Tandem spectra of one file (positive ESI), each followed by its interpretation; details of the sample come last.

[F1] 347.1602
INTENSE: 347.1605 [C18H23N2O5+ (precursor)]; 315.1340 [C17H19N2O4+]. MODERATE: 241.0974 [C14H13N2O2+]. FAINT: 329.1485; 287.1391 [C16H19N2O3+]; 283.1080 [C16H15N2O3+]; 255.1138 [C15H15N2O2+]; 242.1047.
Assignment: Tentatively COc1cc(-c2nc3c(n2O)C(=O)CC(C)(C)C3)cc(OC)c1OC or a related isomer (C18H22N2O5, [M+H]+). Eluted at 3.8 min.

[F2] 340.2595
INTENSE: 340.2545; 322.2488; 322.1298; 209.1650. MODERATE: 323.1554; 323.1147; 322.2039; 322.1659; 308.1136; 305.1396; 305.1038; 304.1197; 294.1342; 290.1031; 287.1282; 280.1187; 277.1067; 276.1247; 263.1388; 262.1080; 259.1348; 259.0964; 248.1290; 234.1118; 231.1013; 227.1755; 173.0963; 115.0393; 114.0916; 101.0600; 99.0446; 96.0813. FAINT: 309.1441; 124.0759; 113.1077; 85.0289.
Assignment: By mass alone: 124.0759 C7H10NO+, 115.0393 C5H7O3+, 114.0916 C6H12NO+, 113.1077 C6H13N2+, 101.0600 C5H9O2+, 99.0446 C5H7O2+, 96.0813 C6H10N+, 85.0289 C4H5O2+. Eluted at 3.8 min.

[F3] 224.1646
INTENSE: 224.1646 [C13H22NO2+ (precursor)]. MODERATE: 180.0657; 164.1435 [C11H18N+]. FAINT: 215.1778; 206.1539 [C13H20NO+]; 206.1174; 206.0803; 192.1384 [C12H18NO+]; 192.1019; 192.0652; 191.1309; 178.1217; 178.0849; 174.1283 [C12H16N+]; 164.1069 [C10H14NO+]; 164.0698; 162.1279 [C11H16N+]; 150.0902; 147.1170 [C11H15+]; 137.1201; 136.1122 [C9H14N+]; 136.0756 [C8H10NO+]; 122.0960 [C8H12N+]; 121.1012 [C9H13+]; 119.0856; 110.0968 [C7H12N+]; 108.0813 [C7H10N+]; 107.0860 [C8H11+]; 105.0704 [C8H9+]; 95.0864; 93.0704 [C7H9+]; 84.0812.
Assignment: Best ion formula, uncertain: C13H22NO2+. Eluted at 3.8 min.

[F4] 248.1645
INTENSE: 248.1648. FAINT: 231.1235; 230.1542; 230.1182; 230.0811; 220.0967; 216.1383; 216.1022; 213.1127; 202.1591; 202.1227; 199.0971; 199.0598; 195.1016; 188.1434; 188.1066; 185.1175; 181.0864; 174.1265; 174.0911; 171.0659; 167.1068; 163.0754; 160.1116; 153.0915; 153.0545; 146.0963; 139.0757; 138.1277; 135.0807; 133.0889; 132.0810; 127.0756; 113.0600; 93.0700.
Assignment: Ion formula C15H22NO2+; adduct and structure open. Eluted at 3.8 min.

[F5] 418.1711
INTENSE: 383.1315; 365.1230 [C18H21O8+]; 355.1376; 347.1123; 337.1285 [C17H21O7+]; 323.1127 [C16H19O7+]; 319.1180 [C17H19O6+]; 305.1023 [C16H17O6+]; 291.1228 [C16H19O5+]; 277.1073 [C15H17O5+]; 273.1127 [C16H17O4+]; 259.0969 [C15H15O4+]. MODERATE: 418.1735 [C18H28NO10+ (precursor)]; 401.1392; 383.1712; 369.1176; 365.1606; 351.1074 [C17H19O8+]; 347.1495; 333.0971 [C17H17O7+]; 319.1549; 309.1331; 301.1436; 301.1068; 295.1182 [C15H19O6+]; 287.0921 [C16H15O5+]; 263.0910; 245.1174 [C15H17O3+]; 231.1022; 219.1012; 215.1066 [C14H15O2+]; 203.1064 [C13H15O2+]; 189.0910 [C12H13O2+]; 175.0751 [C11H11O2+]; 147.0805 [C10H11O+]; 109.0653 [C7H9O+].
Assignment: Ion C18H28NO10+, likely [M+NH4]+ of C18H24O10; structure open. Eluted at 4.0 min.

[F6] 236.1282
INTENSE: 236.1286 [C13H18NO3+ (precursor)]; 204.1020 [C12H14NO2+]. MODERATE: 218.1537; 218.0812; 176.1069 [C11H14NO+]. FAINT: 218.1165; 162.1277; 147.0679.
Assignment: Ion C13H18NO3+, likely [M+H]+ of C13H17NO3; structure open. Eluted at 4.0 min.

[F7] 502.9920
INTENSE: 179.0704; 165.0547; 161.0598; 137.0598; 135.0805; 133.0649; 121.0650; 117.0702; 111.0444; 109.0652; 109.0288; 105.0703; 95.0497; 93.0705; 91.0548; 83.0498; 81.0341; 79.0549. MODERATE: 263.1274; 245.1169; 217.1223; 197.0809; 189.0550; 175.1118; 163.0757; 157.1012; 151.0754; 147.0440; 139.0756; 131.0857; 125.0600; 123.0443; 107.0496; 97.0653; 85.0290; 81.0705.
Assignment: By mass alone: 157.1012 C12H13+, 135.0805 C9H11O+, 131.0857 C10H11+, 125.0600 C7H9O2+, 123.0443 C7H7O2+, 121.0650 C8H9O+, 117.0702 C9H9+, 111.0444 C6H7O2+, 109.0652 C7H9O+, 109.0288 C6H5O2+, 107.0496 C7H7O+, 105.0703 C8H9+, 97.0653 C6H9O+, 95.0497 C6H7O+, 93.0705 C7H9+, 91.0548 C7H7+, 85.0290 C4H5O2+, 83.0498 C5H7O+, 81.0705 C6H9+, 81.0341 C5H5O+, 79.0549 C6H7+. Possible markers: 91.0548 (benzyl or tropylium). Eluted at 4.0 min.

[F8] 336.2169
INTENSE: 336.2172 [C19H30NO4+ (precursor)]. FAINT: 319.1644; 319.1278; 318.2063 [C19H28NO3+]; 318.1712; 318.1362; 318.0970; 304.1206; 300.1256; 291.1328; 290.2065; 290.1403; 276.1229; 272.1311; 272.0936; 258.1124; 248.1293 [C14H18NO3+]; 230.1167; 216.1006; 164.1436 [C11H18N+]; 163.0757 [C10H11O2+]; 145.1013; 138.0915 [C8H12NO+]; 135.0809 [C9H11O+]; 125.0601 [C7H9O2+]; 119.0859 [C9H11+]; 113.0601 [C6H9O2+]; 111.0444 [C6H7O2+]; 109.0653 [C7H9O+]; 107.0863 [C8H11+]; 99.0446 [C5H7O2+]; 97.0653 [C6H9O+]; 95.0499 [C6H7O+]; 93.0707 [C7H9+]; 83.0496 [C5H7O+]; 81.0704 [C6H9+].
Assignment: Best ion formula, uncertain: C19H30NO4+. Eluted at 4.0 min.

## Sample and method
Source given for the study: environmental samples
Mass spectrometer: Q Exactive
Extract: solid-phase extraction, PPL cartridge
Setting: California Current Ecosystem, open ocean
Material: seawater dissolved organic matter
Data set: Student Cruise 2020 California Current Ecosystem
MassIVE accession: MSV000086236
